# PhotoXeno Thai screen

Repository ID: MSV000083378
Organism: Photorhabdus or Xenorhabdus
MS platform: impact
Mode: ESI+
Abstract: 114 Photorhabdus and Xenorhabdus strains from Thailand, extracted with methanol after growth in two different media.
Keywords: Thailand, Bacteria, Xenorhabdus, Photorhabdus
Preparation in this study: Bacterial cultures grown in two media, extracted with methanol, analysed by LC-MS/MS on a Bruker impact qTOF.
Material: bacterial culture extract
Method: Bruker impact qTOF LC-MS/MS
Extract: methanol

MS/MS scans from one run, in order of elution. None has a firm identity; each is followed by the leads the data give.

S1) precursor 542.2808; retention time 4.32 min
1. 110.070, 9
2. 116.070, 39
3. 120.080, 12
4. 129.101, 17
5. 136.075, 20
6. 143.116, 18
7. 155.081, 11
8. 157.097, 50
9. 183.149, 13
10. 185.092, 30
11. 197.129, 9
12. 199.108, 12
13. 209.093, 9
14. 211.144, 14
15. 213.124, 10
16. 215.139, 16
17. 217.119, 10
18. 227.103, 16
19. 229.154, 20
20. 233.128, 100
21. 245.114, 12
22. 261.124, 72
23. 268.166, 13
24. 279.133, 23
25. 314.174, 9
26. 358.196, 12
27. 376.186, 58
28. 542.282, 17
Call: Low-mass fragments fit 116.070 C5H10NO2+.

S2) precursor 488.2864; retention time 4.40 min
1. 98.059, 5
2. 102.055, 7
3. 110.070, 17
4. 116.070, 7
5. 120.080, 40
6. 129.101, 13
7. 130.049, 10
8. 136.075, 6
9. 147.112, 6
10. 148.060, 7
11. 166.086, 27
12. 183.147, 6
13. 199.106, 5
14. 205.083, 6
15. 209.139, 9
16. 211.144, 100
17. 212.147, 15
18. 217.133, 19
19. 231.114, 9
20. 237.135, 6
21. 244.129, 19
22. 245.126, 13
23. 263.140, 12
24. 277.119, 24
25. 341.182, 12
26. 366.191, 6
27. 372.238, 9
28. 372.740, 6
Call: Low-mass fragments fit 116.070 C5H10NO2+, 102.055 C4H8NO2+.

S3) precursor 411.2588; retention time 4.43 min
1. 98.095, 16 (C6H12N+)
2. 110.070, 3
3. 112.111, 22 (C7H14N+)
4. 113.070, 6 (C5H9N2O+)
5. 116.069, 4
6. 120.080, 4
7. 127.085, 3
8. 139.122, 4
9. 141.138, 15 (C8H17N2+)
10. 153.101, 85 (C8H13N2O+)
11. 154.104, 7
12. 169.133, 47 (C9H17N2O+)
13. 170.137, 5
14. 181.097, 24 (C9H13N2O2+)
15. 183.149, 6 (C10H19N2O+)
16. 197.128, 43 (C10H17N2O2+)
17. 198.131, 4
18. 199.108, 4
19. 211.144, 7 (C11H19N2O2+)
20. 213.123, 4 (C10H17N2O3+ (loss of C10H18N2O2))
21. 215.139, 100 (C10H19N2O3+ (loss of C10H16N2O2))
22. 216.142, 12
23. 221.103, 8 (C10H13N4O2+ (loss of C10H22O3))
24. 249.098, 10
25. 298.176, 46
26. 299.179, 7
27. 300.190, 3
28. 411.260, 5 (C20H35N4O5+ (precursor))
Call: C20H35N4O5+; most likely C20H34N4O5 as [M+H]+. No structure assigned.

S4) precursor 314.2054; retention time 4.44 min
1. 98.059, 7 (C5H8NO+)
2. 98.095, 54 (C6H12N+)
3. 101.001, 9
4. 102.054, 10 (C4H8NO2+)
5. 103.053, 7 (C8H7+)
6. 104.052, 9
7. 110.070, 10 (C5H8N3+)
8. 112.086, 7 (C5H10N3+)
9. 112.111, 77 (C7H14N+)
10. 115.085, 6 (C5H11N2O+ (loss of C10H17NO3))
11. 116.070, 11 (C5H10NO2+ (loss of C10H18N2O2))
12. 120.079, 43
13. 127.086, 13 (C6H11N2O+ (loss of C9H17NO3))
14. 129.102, 12 (C6H13N2O+ (loss of C9H15NO3))
15. 141.101, 7 (C7H13N2O+ (loss of C8H15NO3))
16. 141.138, 9 (C8H17N2+ (loss of C7H11NO4))
17. 144.080, 7 (C10H10N+ (loss of C5H18N2O4))
18. 155.081, 12 (C7H11N2O2+ (loss of C8H17NO2))
19. 155.117, 100 (C8H15N2O+ (loss of C7H13NO3))
20. 156.121, 6
21. 166.097, 10 (C8H12N3O+ (loss of C7H16O3))
22. 169.133, 32 (C9H17N2O+ (loss of C6H11NO3))
23. 170.061, 6 (C11H8NO+ (loss of C4H20N2O3))
24. 197.128, 10 (C10H17N2O2+ (loss of C5H11NO2))
25. 201.123, 69 (C9H17N2O3+ (loss of C6H11NO))
26. 202.123, 9 (C13H16NO+ (loss of C2H12N2O3))
27. 211.142, 6 (C11H19N2O2+ (loss of C4H9NO2))
28. 272.136, 12
Call: Ion formula probably C15H28N3O4+.

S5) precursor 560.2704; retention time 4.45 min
1. 110.069, 6 (C5H8N3+)
2. 116.070, 3
3. 120.079, 20
4. 126.053, 3
5. 129.101, 5 (C6H13N2O+)
6. 141.102, 24 (C7H13N2O+)
7. 169.097, 37 (C8H13N2O2+)
8. 170.101, 3
9. 171.112, 3
10. 183.150, 6 (C10H19N2O+)
11. 199.107, 4
12. 201.123, 3
13. 211.144, 7 (C11H19N2O2+)
14. 215.139, 4 (C10H19N2O3+)
15. 217.133, 6 (C13H17N2O+)
16. 227.104, 4
17. 230.113, 4
18. 244.128, 4
19. 245.114, 100
20. 246.116, 13
21. 247.114, 6 (C11H19O6+)
22. 312.193, 3
23. 316.165, 11
24. 332.208, 3
25. 348.158, 3
26. 372.238, 8
27. 392.182, 12
28. 560.271, 25 (C27H38N5O8+ (precursor))
Call: [M+H]+ of C27H37N5O8; probably CC(N)C(=O)N1CCCC1C(=O)NC(Cc1ccccc1)C(=O)N1CCCC1C(=O)NC(CCC(=O)O)C(=O)O or a near isomer. Class: Polypeptides.
Structure candidates for C27H37N5O8 [M+H]+, most likely first: CC(N)C(=O)N1CCCC1C(=O)NC(Cc1ccccc1)C(=O)N1CCCC1C(=O)NC(CCC(=O)O)C(=O)O, p=75%; something else, p=25%

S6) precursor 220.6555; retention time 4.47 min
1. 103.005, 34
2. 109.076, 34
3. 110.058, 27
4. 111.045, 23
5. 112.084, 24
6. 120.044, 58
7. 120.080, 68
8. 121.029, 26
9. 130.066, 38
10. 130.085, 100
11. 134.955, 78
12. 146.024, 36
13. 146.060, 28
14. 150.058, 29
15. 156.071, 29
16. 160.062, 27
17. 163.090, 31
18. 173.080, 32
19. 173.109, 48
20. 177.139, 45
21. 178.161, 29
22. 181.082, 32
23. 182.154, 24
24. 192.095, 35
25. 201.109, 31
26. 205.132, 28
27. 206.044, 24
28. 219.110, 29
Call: No confident match or formula.

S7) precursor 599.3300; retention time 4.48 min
1. 110.070, 3 (C5H8N3+)
2. 116.070, 4 (C5H10NO2+)
3. 120.080, 4
4. 127.086, 4 (C6H11N2O+)
5. 129.101, 5 (C6H13N2O+)
6. 141.102, 7 (C7H13N2O+)
7. 152.081, 3 (C7H10N3O+)
8. 153.101, 5 (C8H13N2O+)
9. 155.081, 10 (C7H11N2O2+)
10. 180.076, 3 (C8H10N3O2+)
11. 181.097, 6 (C9H13N2O2+)
12. 183.125, 6
13. 183.148, 4 (C10H19N2O+)
14. 211.144, 3 (C11H19N2O2+)
15. 217.132, 6 (C13H17N2O+)
16. 223.118, 9
17. 227.103, 2
18. 244.130, 3
19. 245.128, 4
20. 254.151, 4
21. 320.171, 6
22. 367.233, 3
23. 372.237, 5
24. 372.738, 3
25. 439.245, 9
26. 466.303, 3
27. 502.274, 4 (C24H36N7O5+ (loss of C5H7NO))
28. 599.329, 100 (C29H43N8O6+ (precursor))
Call: C29H43N8O6+; most likely C29H42N8O6 as [M+H]+. No structure assigned.

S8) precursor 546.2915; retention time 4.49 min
1. 102.053, 24
2. 110.070, 17 (C5H8N3+)
3. 116.069, 19
4. 120.080, 46
5. 129.101, 28 (C6H13N2O+)
6. 136.074, 19 (C8H10NO+)
7. 155.081, 15 (C7H11N2O2+)
8. 169.133, 15 (C9H17N2O+)
9. 181.098, 22 (C14H13+)
10. 183.112, 15 (C9H15N2O2+)
11. 187.108, 100 (C8H15N2O3+)
12. 197.128, 17 (C10H17N2O2+)
13. 199.108, 29 (C9H15N2O3+)
14. 200.139, 70
15. 203.102, 46 (C8H15N2O4+)
16. 209.092, 27 (C10H13N2O3+)
17. 211.144, 15
18. 215.140, 18
19. 217.120, 15
20. 228.135, 34
21. 229.154, 21 (C11H21N2O3+)
22. 233.128, 23 (C13H17N2O2+)
23. 233.166, 21 (C14H21N2O+)
24. 261.123, 29
25. 288.154, 25 (C12H22N3O5+)
26. 372.238, 28
27. 376.186, 20
28. 425.221, 15
Call: C27H40N5O7+; most likely C27H39N5O7 as [M+H]+. No structure assigned. This scan alone may not settle the call.

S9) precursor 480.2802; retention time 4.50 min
1. 104.052, 4
2. 110.070, 11 (C5H8N3+)
3. 116.070, 22 (C5H10NO2+)
4. 120.080, 15
5. 127.086, 19 (C6H11N2O+)
6. 129.102, 4 (C6H13N2O+)
7. 136.075, 5 (C8H10NO+)
8. 147.112, 4 (C6H15N2O2+)
9. 155.081, 100 (C7H11N2O2+)
10. 156.084, 8
11. 169.134, 5 (C9H17N2O+)
12. 183.149, 43 (C10H19N2O+)
13. 184.152, 4
14. 211.144, 19 (C11H19N2O2+)
15. 213.087, 5 (C9H13N2O4+)
16. 229.155, 6 (C11H21N2O3+)
17. 240.170, 19 (C12H22N3O2+)
18. 252.134, 27
19. 268.166, 14
20. 326.208, 5
21. 337.223, 71
22. 338.226, 10
23. 365.218, 47 (C18H29N4O4+ (loss of C5H9NO2))
24. 366.221, 9
25. 372.237, 8
26. 372.739, 7
27. 378.164, 7 (C18H24N3O6+ (loss of C5H14N2))
28. 480.280, 23 (C23H38N5O6+ (precursor))
Call: [M+H]+ of C23H37N5O6; a weak lead is CCC(C)C(NC(=O)C1CCCN1C(=O)CNC(=O)C1CCCN1)C(=O)N1CCCC1C(=O)O or something close to it. Class: Polypeptides.
Structure candidates for C23H37N5O6 [M+H]+, most likely first: CCC(C)C(NC(=O)C1CCCN1C(=O)CNC(=O)C1CCCN1)C(=O)N1CCCC1C(=O)O, p=54%; CC(C)CC(NC(=O)C1CCCN1C(=O)CNC(=O)C1CCCN1)C(=O)N1CCCC1C(=O)O (in silico), p=3%; something else, p=43%

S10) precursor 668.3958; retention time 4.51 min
1. 98.059, 9 (C5H8NO+)
2. 126.054, 13 (C6H8NO2+)
3. 147.076, 9 (C5H11N2O3+)
4. 167.118, 3
5. 183.149, 43 (C10H19N2O+)
6. 184.152, 4
7. 195.113, 8 (C10H15N2O2+)
8. 211.144, 56 (C11H19N2O2+)
9. 212.147, 6
10. 230.113, 3
11. 248.124, 25
12. 308.197, 22
13. 309.201, 4
14. 312.192, 9
15. 391.234, 3
16. 393.286, 4
17. 409.244, 8
18. 421.281, 10
19. 427.254, 2
20. 440.250, 4 (C20H34N5O6+)
21. 458.261, 22
22. 459.264, 5
23. 522.329, 8 (C26H44N5O6+ (loss of C5H10N2O3))
24. 537.302, 3
25. 555.313, 97
26. 556.316, 23
27. 557.318, 4
28. 668.396, 100 (C31H54N7O9+ (precursor))
Call: [M+H]+ of C31H53N7O9; a weak lead is CCC(C)C(N)C(=O)N1CCCC1C(=O)N1CCCC1C(=O)NC(CC(C)C)C(=O)NC(C(=O)NC(CCC(N)=O)C(=O)O)C(C)O or something close to it. Class: Polypeptides.
Structure candidates for C31H53N7O9 [M+H]+, most likely first: CCC(C)C(N)C(=O)N1CCCC1C(=O)N1CCCC1C(=O)NC(CC(C)C)C(=O)NC(C(=O)NC(CCC(N)=O)C(=O)O)C(C)O, p=37%; CCC(C)C(N)C(=O)N1CCCC1C(=O)N1CCCC1C(=O)NC(C(=O)NC(C(=O)NC(CCC(N)=O)C(=O)O)C(C)O)C(C)CC (in silico), p=3%; something else, p=60%

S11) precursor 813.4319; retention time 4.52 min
1. 159.076, 6 (C6H11N2O3+)
2. 183.149, 36 (C10H19N2O+)
3. 187.071, 12
4. 199.108, 8 (C9H15N2O3+)
5. 211.144, 46 (C11H19N2O2+)
6. 212.147, 5
7. 215.139, 7
8. 217.118, 60
9. 218.121, 6
10. 268.166, 7
11. 286.140, 12
12. 294.181, 19
13. 312.192, 96
14. 313.195, 14
15. 318.166, 50
16. 319.169, 6
17. 383.193, 11
18. 387.188, 5
19. 496.276, 10
20. 498.256, 8
21. 510.292, 6
22. 528.302, 100
23. 529.305, 23
24. 530.308, 4
25. 579.314, 5
26. 597.323, 59
27. 598.327, 15
28. 813.431, 42 (C36H61N8O13+ (precursor))
Call: C36H61N8O13+; most likely C36H60N8O13 as [M+H]+. No structure assigned. This scan alone may not settle the call.

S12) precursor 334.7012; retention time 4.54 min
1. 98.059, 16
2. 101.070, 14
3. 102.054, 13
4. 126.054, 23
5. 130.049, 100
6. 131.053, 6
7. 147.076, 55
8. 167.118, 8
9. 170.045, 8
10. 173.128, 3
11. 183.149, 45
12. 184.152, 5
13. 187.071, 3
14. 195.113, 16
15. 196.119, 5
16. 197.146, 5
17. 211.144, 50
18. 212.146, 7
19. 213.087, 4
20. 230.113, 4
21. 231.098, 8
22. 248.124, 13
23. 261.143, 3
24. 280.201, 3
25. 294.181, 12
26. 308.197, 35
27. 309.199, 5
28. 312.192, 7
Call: Low-mass fragments fit 102.054 C4H8NO2+, 101.070 C4H9N2O+.

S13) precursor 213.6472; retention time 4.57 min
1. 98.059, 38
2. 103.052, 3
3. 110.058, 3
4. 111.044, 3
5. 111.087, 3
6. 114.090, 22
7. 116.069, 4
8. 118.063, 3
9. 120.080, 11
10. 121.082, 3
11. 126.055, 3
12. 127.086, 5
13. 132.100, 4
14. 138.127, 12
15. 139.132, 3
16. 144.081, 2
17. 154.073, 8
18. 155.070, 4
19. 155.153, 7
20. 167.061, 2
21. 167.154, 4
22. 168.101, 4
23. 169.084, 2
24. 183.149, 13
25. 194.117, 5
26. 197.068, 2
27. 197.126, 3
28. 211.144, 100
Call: No annotation.

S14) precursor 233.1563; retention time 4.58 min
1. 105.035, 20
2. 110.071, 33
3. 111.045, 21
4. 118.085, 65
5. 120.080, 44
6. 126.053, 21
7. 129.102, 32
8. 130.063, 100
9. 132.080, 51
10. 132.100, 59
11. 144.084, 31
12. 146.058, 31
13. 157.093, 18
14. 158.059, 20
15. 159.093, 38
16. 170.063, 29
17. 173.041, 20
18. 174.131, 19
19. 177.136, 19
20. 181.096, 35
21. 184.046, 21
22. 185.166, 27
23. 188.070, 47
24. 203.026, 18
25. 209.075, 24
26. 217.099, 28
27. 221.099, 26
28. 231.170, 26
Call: Unassigned.

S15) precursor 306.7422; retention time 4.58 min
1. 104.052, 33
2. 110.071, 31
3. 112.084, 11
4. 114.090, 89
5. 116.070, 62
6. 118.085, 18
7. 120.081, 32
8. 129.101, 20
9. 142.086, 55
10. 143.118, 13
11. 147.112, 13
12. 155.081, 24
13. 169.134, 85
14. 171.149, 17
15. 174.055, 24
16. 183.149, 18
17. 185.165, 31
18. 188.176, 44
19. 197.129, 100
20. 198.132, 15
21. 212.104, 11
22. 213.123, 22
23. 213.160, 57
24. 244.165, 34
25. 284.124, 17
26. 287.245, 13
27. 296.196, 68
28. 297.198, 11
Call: No confident match or formula.

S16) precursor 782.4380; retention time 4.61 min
1. 126.054, 3
2. 147.076, 3
3. 167.118, 1
4. 183.149, 2
5. 195.113, 4
6. 200.139, 11 (C9H18N3O2+)
7. 211.144, 3
8. 228.134, 7 (C10H18N3O3+)
9. 248.124, 7
10. 280.202, 1
11. 308.197, 10
12. 309.199, 2
13. 312.192, 3
14. 325.187, 4
15. 391.234, 2
16. 409.245, 6
17. 410.248, 1
18. 427.256, 2
19. 440.250, 1
20. 458.260, 7
21. 459.264, 1
22. 537.303, 2
23. 555.313, 100
24. 556.316, 24
25. 557.319, 4
26. 636.371, 2
27. 782.437, 12 (C35H60N9O11+ (precursor))
Call: [M+H]+ of C35H59N9O11; a weak lead is CCC(C)C(NC(=O)C(N)CC(N)=O)C(=O)N1CCCC1C(=O)N1CCCC1C(=O)NC(CC(C)C)C(=O)NC(C(=O)NC(CCC(N)=O)C(=O)O)C(C)O or something close to it.
Structure candidates for C35H59N9O11 [M+H]+, most likely first: CCC(C)C(NC(=O)C(N)CC(N)=O)C(=O)N1CCCC1C(=O)N1CCCC1C(=O)NC(CC(C)C)C(=O)NC(C(=O)NC(CCC(N)=O)C(=O)O)C(C)O, p=26%; something else, p=74%

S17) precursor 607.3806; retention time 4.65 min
1. 116.070, 25 (C5H10NO2+)
2. 169.134, 27 (C9H17N2O+)
3. 183.149, 58 (C10H19N2O+)
4. 184.108, 9 (C8H14N3O2+)
5. 195.076, 11 (C9H11N2O3+)
6. 197.129, 54 (C10H17N2O2+)
7. 211.144, 58 (C11H19N2O2+)
8. 212.103, 50
9. 213.123, 100 (C10H17N2O3+)
10. 214.126, 10
11. 217.133, 42 (C13H17N2O+)
12. 223.155, 10
13. 245.129, 51
14. 263.139, 10
15. 286.176, 79
16. 287.179, 10
17. 296.197, 51
18. 308.161, 9
19. 309.156, 9
20. 314.172, 28
21. 325.187, 42
22. 360.192, 35 (C19H26N3O4+)
23. 379.245, 11
24. 395.265, 32
25. 400.219, 14
26. 422.240, 12 (C20H32N5O5+ (loss of C10H19NO2))
27. 497.271, 20
28. 607.381, 10 (C30H51N6O7+ (precursor))
Call: [M+H]+ of C30H50N6O7; a weak lead is CC(C)C(NC(=O)C1CCCN1)C(=O)NC(C(=O)NC(C(=O)N1CCCC1C(=O)N1CCCC1C(=O)O)C(C)C)C(C)C or something close to it.
Structure candidates for C30H50N6O7 [M+H]+, most likely first: CC(C)C(NC(=O)C1CCCN1)C(=O)NC(C(=O)NC(C(=O)N1CCCC1C(=O)N1CCCC1C(=O)O)C(C)C)C(C)C, p=21%; CC(C)C(N)C(=O)N1CCCC1C(=O)NC(C(=O)NC(C(=O)N1CCCC1C(=O)N1CCCC1C(=O)O)C(C)C)C(C)C (in silico), p=6%; something else, p=73%

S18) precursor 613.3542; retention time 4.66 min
1. 155.081, 6 (C7H11N2O2+)
2. 183.149, 46 (C10H19N2O+)
3. 184.108, 11 (C8H14N3O2+)
4. 189.123, 9 (C8H17N2O3+)
5. 195.076, 8 (C9H11N2O3+)
6. 197.129, 6
7. 211.144, 48 (C11H19N2O2+)
8. 212.103, 52
9. 229.154, 9 (C11H21N2O3+)
10. 284.124, 20
11. 286.176, 75
12. 287.179, 13
13. 308.161, 11
14. 309.156, 8
15. 325.187, 37
16. 326.190, 6
17. 366.167, 7 (C17H24N3O6+)
18. 379.246, 10
19. 383.193, 12 (C17H27N4O6+)
20. 397.208, 7 (C18H29N4O6+)
21. 400.220, 13 (C17H30N5O6+)
22. 422.239, 11
23. 497.272, 23
24. 514.288, 7 (C23H40N5O8+ (loss of C5H9NO))
25. 535.325, 7
26. 610.355, 100
27. 611.359, 32
28. 613.356, 24 (C28H49N6O9+ (precursor))
Call: C28H49N6O9+; most likely C28H48N6O9 as [M+H]+. No structure assigned. This scan alone may not settle the call.

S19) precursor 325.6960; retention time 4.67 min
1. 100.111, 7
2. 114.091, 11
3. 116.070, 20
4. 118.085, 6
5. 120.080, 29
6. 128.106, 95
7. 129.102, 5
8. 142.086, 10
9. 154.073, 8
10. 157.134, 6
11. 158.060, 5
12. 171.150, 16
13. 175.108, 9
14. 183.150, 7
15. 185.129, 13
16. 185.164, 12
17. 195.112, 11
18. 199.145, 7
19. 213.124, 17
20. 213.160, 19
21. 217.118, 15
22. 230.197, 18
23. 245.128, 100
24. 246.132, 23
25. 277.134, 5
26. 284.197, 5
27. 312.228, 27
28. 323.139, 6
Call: Low-mass fragments fit 118.085 C5H12NO2+, 116.070 C5H10NO2+, 100.111 C6H14N+.
